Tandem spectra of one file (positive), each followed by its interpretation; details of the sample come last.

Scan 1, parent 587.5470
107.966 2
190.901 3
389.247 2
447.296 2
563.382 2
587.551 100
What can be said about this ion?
The ion is C36H72N2NaO2+. Another ion of the same compound would help confirm this. Elutes at 645 s.

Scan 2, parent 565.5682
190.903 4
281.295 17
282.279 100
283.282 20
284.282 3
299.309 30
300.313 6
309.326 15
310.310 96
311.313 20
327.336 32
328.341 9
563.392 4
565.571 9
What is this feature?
[M+H]+ of C36H72N2O2; probably N-[2-(hexadecanoylamino)ethyl]octadecanamide, CCCCCCCCCCCCCCCCCC(=O)NCCNC(=O)CCCCCCCCCCCCCCC or a near isomer. Class: Fatty Acyls. Elutes at 647 s.
Peaks:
- 281.295 = C18H37N2+
- 282.279 = C18H36NO+
- 309.326 = C20H41N2+
- 310.310 = C20H40NO+
- 327.336 = C20H43N2O+
- 565.571 = C36H73N2O2+ precursor
Structure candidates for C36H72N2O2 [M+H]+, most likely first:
- N-[2-(hexadecanoylamino)ethyl]octadecanamide, CCCCCCCCCCCCCCCCCC(=O)NCCNC(=O)CCCCCCCCCCCCCCC, p=0.73
- none of these, p=0.27

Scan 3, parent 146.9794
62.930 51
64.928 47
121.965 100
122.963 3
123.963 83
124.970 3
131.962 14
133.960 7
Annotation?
Reads as inorganic or metal-containing ion. Elutes at 734 s.

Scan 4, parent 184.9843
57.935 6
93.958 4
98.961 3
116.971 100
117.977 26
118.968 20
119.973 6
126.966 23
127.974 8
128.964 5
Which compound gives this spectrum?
Reads as inorganic or metal-containing ion. Elutes at 650 s.

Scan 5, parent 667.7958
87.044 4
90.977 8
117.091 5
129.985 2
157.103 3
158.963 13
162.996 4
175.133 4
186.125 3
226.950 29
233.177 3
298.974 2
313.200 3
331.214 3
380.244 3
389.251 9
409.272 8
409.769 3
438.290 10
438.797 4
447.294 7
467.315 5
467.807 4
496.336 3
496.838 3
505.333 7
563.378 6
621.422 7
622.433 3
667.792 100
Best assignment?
By mass alone: 117.091 C6H13O2+, 87.044 C4H7O2+. No formula scored well. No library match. Elutes at 705 s.

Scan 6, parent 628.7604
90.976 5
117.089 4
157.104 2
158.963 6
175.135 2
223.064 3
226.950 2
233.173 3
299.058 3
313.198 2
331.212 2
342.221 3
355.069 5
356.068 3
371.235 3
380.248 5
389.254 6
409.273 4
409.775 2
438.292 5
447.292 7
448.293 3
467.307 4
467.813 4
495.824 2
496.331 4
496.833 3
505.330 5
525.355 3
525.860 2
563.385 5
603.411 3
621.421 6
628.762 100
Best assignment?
Reads as inorganic or metal-containing ion. A better scan would help confirm this. Elutes at 673 s.

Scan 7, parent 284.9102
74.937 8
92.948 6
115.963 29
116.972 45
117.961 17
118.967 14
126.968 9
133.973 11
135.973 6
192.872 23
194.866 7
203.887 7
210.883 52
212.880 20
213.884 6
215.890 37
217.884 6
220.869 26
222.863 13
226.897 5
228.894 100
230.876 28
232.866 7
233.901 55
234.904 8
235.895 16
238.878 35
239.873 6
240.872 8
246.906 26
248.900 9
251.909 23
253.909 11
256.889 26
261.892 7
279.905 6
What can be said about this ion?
Reads as inorganic or metal-containing ion. Elutes at 637 s.

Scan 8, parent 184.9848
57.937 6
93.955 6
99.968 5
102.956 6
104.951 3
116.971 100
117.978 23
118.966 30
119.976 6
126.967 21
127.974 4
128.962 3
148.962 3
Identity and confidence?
Reads as inorganic or metal-containing ion. Elutes at 714 s.

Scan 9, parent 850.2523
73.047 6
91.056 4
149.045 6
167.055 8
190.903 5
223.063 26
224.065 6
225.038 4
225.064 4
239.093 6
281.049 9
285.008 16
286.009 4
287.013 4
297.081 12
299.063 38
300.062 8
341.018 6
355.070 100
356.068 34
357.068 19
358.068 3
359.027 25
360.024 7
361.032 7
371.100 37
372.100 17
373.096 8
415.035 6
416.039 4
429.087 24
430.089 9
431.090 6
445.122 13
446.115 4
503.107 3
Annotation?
Reads as siloxane background ion. Elutes at 650 s.

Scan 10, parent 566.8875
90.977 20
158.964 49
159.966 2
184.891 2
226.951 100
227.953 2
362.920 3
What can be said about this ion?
Reads as inorganic or metal-containing ion. Elutes at 733 s.

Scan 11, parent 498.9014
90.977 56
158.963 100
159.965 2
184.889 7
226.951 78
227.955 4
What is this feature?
Reads as salt cluster ion (C7H3O10F6Na6+). Elutes at 734 s.

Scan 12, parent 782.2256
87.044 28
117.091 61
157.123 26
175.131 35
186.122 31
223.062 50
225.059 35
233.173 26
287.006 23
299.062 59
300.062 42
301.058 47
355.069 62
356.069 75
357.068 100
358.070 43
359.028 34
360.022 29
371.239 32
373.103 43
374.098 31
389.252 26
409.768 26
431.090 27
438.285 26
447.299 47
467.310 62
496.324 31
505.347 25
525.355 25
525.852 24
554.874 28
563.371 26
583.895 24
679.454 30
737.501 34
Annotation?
By mass alone: 117.091 C6H13O2+, 87.044 C4H7O2+. No formula scored well. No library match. Elutes at 624 s.

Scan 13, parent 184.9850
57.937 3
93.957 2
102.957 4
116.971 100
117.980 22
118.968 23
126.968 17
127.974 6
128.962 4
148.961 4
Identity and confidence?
Reads as inorganic or metal-containing ion. Elutes at 685 s.

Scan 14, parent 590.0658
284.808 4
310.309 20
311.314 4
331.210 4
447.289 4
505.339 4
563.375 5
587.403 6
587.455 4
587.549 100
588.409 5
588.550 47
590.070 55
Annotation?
Reads as inorganic or metal-containing ion. Elutes at 643 s.

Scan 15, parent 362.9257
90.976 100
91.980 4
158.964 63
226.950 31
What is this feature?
Reads as inorganic or metal-containing ion. Elutes at 734 s.

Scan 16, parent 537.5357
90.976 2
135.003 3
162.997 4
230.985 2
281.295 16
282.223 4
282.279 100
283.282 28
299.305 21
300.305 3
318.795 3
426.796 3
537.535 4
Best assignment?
Tentatively N-[2-(hexadecanoylamino)ethyl]hexadecanamide, CCCCCCCCCCCCCCCC(=O)NCCNC(=O)CCCCCCCCCCCCCCC or a related isomer (C34H68N2O2, [M+H]+). Class: Fatty Acyls. Elutes at 717 s.
Peaks:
- 281.295 = C18H37N2+
- 282.279 = C18H36NO+
- 299.305 = C18H39N2O+
- 537.535 = C34H69N2O2+ precursor
Structure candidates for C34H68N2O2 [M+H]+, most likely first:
- N-[2-(hexadecanoylamino)ethyl]hexadecanamide, CCCCCCCCCCCCCCCC(=O)NCCNC(=O)CCCCCCCCCCCCCCC, p=0.67
- none of these, p=0.33

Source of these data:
Source: Rattus norvegicus
Acquired on: impact
Sample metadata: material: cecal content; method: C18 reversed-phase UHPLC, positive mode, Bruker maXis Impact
